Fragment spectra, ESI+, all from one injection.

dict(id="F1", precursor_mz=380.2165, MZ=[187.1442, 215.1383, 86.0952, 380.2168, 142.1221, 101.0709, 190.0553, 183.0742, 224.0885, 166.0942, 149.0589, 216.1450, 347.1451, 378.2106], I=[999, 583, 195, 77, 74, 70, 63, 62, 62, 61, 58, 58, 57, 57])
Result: Best ion formula, uncertain: C19H30N3O5+. RT = 2.7 min.
Ranked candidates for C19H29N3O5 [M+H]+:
- Thr-Ile-Phe, CCC(C)C(NC(=O)C(N)C(C)O)C(=O)NC(Cc1ccccc1)C(=O)O (16%)
- Thr-Leu-Phe, CC(C)CC(NC(=O)C(N)C(C)O)C(=O)NC(Cc1ccccc1)C(=O)O (5%)
- not listed (79%)

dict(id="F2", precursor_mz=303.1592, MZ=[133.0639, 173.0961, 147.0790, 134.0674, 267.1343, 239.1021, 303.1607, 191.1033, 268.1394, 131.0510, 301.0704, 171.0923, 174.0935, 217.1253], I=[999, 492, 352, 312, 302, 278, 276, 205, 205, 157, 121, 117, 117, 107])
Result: Ion formula C18H23O4+; adduct and structure open. This scan alone may not settle the call. RT = 3.1 min

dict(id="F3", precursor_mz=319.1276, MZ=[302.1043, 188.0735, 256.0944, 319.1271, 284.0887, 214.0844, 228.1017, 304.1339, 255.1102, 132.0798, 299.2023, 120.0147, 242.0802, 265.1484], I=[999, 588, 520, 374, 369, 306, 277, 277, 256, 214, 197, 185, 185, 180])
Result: Ion formula C16H19N2O5+; adduct and structure open. This scan alone may not settle the call. RT = 3.5 min

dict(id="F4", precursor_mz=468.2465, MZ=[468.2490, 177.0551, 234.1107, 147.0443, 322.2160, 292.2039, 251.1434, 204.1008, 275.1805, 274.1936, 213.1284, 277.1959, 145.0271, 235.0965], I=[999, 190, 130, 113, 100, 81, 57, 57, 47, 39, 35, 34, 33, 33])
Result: Peaks explained: 322.2160 C22H28NO+, 292.2039 C21H26N+, 234.1107 C13H16NO3+, 204.1008 C12H14NO2+, 147.0443 C9H7O2+, 145.0271 C9H5O2+. Best ion formula, uncertain: C26H34N3O5+. RT = 2.9 min

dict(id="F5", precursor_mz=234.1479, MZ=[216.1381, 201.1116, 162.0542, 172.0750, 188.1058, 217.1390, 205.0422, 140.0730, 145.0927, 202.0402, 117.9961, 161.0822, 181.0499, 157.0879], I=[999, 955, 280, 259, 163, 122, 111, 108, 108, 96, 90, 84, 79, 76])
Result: Precursor loses H2O to 216.1381, C2H6O to 188.1058. RT = 3.2 min

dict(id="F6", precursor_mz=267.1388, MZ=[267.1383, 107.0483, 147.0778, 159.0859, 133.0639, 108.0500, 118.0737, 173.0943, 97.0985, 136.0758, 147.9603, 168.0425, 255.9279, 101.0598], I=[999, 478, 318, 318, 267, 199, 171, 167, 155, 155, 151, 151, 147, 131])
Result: Fragments with one fitting formula: 107.0483 C7H7O+, 101.0598 C5H9O2+. RT = 3.7 min

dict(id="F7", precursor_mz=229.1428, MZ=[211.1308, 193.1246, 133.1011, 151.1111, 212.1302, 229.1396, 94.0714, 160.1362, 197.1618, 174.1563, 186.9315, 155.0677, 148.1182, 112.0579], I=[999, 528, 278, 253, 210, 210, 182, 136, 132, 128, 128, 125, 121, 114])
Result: Assigned ions: 151.1111 C10H15O+, 133.1011 C10H13+. Ion formula C12H21O4+; adduct and structure open. RT = 2.7 min

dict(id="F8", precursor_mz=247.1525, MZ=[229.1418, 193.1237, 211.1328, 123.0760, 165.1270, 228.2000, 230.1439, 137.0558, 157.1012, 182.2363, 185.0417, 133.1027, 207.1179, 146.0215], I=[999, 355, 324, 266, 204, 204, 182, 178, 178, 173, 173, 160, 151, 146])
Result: Ion formula C12H23O5+; adduct and structure open. This scan alone may not settle the call. RT = 3.3 min

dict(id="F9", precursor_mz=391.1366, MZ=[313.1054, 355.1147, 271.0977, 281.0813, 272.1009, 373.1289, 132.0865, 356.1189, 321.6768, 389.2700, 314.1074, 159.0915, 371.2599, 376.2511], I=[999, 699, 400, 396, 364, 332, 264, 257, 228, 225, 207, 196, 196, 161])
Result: Precursor loses 2 H2O to 355.1147. Fragments with one fitting formula: 159.0915 C10H11N2+. Often a marker: 159.0915 (tryptophan immonium); isomers are possible. RT = 3.6 min

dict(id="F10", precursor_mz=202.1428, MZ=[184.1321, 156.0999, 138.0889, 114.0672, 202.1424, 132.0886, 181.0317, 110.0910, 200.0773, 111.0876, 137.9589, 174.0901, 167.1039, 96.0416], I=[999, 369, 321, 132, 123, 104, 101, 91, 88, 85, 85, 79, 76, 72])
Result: Best ion formula, uncertain: C10H20NO3+. This spectrum alone may not be enough to confirm it. RT = 3.1 min.
Ranked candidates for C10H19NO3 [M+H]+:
- 3-(3-ethoxy-2-hydroxypropyl)piperidin-2-one, CCOCC(O)CC1CCCNC1=O (5%)
- 4-(2-ethoxyethyl)piperidine-4-carboxylic acid, CCOCCC1(C(=O)O)CCNCC1 (5%)
- not listed (90%)

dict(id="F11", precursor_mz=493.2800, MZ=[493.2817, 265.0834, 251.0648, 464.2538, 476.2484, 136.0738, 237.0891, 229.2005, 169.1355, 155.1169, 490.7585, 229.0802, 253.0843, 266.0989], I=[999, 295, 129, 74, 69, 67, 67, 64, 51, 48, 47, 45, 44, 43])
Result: Fragments with one fitting formula: 155.1169 C8H15N2O+. RT = 2.5 min

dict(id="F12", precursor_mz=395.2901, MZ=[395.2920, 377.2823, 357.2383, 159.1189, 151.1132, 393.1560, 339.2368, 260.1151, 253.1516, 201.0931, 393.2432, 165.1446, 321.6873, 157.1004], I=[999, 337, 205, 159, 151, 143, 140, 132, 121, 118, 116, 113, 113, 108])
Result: Fragments with one fitting formula: 157.1004 C12H13+. RT = 3.4 min

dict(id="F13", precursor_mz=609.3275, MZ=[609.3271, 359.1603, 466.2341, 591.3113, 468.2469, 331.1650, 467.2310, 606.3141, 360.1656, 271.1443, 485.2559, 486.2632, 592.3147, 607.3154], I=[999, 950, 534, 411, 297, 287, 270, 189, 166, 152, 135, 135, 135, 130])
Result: C33H45N4O7+; most likely C33H44N4O7 as [M+H]+. No structure assigned. This scan alone may not settle the call. RT = 3.7 min

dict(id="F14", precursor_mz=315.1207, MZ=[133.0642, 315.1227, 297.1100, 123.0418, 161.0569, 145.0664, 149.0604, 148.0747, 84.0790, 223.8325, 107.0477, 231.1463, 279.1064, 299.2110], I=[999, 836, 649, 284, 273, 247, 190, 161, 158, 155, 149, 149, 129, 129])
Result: Precursor loses H2O to 297.1100. RT = 3.6 min

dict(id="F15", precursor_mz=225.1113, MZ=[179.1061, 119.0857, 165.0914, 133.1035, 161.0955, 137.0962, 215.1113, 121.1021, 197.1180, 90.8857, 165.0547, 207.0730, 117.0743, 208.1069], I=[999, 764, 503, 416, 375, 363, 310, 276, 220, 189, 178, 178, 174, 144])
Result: Assigned ions: 179.1061 C11H15O2+, 119.0857 C9H11+. Ion formula C12H17O4+; adduct and structure open. RT = 2.7 min

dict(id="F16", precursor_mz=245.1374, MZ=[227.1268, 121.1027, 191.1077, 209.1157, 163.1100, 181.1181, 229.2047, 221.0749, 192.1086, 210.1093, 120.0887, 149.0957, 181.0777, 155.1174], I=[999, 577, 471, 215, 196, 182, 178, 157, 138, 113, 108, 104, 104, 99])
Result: Fragment formulas: 227.1268 C12H19O4+, 209.1157 C12H17O3+, 163.1100 C11H15O+. Best ion formula, uncertain: C12H21O5+. RT = 2.6 min

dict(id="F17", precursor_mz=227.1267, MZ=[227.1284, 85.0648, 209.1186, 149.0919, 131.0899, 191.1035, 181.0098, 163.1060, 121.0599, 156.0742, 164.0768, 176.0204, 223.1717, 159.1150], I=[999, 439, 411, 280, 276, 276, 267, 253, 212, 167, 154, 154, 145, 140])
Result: Fragments with one fitting formula: 85.0648 C5H9O+. RT = 2.5 min

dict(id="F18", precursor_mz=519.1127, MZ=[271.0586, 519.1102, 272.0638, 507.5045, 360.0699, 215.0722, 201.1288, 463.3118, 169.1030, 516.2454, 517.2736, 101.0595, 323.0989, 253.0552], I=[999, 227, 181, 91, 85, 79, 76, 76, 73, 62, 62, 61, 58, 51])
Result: Fragment formulas: 271.0586 C15H11O5+, 101.0595 C5H9O2+. C24H23O13+; most likely C24H22O13 as [M+H]+. No structure assigned. RT = 3.4 min

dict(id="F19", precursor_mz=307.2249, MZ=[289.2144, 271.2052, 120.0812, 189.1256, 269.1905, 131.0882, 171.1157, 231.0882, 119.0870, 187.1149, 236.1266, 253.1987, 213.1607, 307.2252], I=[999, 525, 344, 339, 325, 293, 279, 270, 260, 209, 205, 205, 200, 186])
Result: Precursor loses H2O to 289.2144. RT = 2.7 min

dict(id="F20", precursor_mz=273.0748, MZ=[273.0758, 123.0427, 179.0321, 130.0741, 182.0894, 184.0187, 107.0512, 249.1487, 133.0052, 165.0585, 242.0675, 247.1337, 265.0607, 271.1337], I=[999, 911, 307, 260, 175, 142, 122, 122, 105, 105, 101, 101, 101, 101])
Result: Main product ions: 179.0321 C9H7O4+, 123.0427 C7H7O2+. Ion formula C15H13O5+; adduct and structure open. RT = 3.2 min

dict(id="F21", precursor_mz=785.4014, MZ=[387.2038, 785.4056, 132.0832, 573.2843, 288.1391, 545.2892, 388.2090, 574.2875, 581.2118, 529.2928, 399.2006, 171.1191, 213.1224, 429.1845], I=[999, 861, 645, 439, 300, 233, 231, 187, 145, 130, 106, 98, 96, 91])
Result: Unknown. RT = 3.6 min

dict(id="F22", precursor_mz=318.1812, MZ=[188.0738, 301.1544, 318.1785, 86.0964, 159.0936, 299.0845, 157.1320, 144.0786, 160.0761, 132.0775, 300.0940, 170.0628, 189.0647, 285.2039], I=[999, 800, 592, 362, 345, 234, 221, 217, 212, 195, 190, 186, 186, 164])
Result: Assigned ions: 301.1544 C17H21N2O3+, 189.0647 C10H9N2O2+, 157.1320 C8H17N2O+, 86.0964 C5H12N+. Best ion formula, uncertain: C17H24N3O3+. Some main peaks are unassigned, so the spectrum may be mixed. RT = 2.7 min

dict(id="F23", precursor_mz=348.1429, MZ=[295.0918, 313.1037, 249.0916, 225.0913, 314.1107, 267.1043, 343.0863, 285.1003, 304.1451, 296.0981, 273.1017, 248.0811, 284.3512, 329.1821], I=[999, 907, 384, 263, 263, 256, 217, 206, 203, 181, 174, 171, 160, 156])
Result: Best ion formula, uncertain: C18H22NO6+. Some main peaks are unassigned, so the spectrum may be mixed. RT = 3.4 min

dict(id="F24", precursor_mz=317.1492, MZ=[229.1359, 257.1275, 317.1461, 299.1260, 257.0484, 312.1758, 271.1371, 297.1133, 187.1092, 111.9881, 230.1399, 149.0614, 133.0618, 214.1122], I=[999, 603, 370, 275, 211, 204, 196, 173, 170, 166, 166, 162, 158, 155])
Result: Best ion formula, uncertain: C17H21N2O4+. Some main peaks are unassigned, so the spectrum may be mixed. RT = 3.8 min

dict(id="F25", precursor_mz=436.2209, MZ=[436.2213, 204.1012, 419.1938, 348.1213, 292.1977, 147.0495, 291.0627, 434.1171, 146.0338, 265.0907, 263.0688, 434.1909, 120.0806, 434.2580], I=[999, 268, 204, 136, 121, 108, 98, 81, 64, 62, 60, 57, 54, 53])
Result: Precursor loses NH3 to 419.1938. Fragments with one fitting formula: 120.0806 C8H10N+. Often a marker: 120.0806 (phenylalanine immonium); isomers are possible. RT = 2.9 min

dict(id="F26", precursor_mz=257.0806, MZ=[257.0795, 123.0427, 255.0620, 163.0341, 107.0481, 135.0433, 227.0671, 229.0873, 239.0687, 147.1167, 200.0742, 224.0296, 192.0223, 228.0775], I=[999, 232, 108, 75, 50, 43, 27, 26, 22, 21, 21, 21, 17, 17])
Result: Main product ions: 123.0427 C7H7O2+, 107.0481 C7H7O+. [M+H]+ of C15H12O4; a weak lead is Dihydrodaidzein, O=C1c2ccc(O)cc2OCC1c1ccc(O)cc1 or something close to it. RT = 3.6 min.
Ranked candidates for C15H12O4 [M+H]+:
- Dihydrodaidzein, O=C1c2ccc(O)cc2OCC1c1ccc(O)cc1 (42%)
- 6-hydroxy-3-(4-hydroxyphenyl)-2,3-dihydrochromen-4-one, O=C1c2cc(O)ccc2OCC1c1ccc(O)cc1 (9%)
- Demethyl medicarpin, Oc1ccc2c(c1)OC1c3ccc(O)cc3OCC21 (7%)
- not listed (42%)

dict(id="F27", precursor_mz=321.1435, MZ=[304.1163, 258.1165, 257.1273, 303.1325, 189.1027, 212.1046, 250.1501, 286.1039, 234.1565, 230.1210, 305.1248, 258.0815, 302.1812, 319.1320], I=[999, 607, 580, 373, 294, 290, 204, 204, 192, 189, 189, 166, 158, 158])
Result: Fragments: 304.1163 C16H18NO5+, 303.1325 C16H19N2O4+, 257.1273 C15H17N2O2+. Ion formula C16H21N2O5+; adduct and structure open. RT = 3.3 min

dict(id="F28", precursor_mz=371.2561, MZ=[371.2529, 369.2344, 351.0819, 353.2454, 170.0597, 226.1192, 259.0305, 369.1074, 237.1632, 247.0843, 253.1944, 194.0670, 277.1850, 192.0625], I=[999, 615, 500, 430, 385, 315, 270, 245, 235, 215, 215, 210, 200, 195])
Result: Precursor loses H2O to 353.2454. RT = 3.7 min

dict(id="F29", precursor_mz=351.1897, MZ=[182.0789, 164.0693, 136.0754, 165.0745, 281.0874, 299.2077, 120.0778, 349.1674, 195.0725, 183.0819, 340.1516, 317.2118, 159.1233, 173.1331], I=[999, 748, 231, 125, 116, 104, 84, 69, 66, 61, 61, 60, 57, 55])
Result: Best ion formula, uncertain: C18H27N2O5+. This scan alone may not settle the call. Some main peaks are unassigned, so the spectrum may be mixed. RT = 3.4 min

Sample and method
Organism or sample type: Mus musculus
Acquired on: maXis
Health: autism spectrum disorder model
Study: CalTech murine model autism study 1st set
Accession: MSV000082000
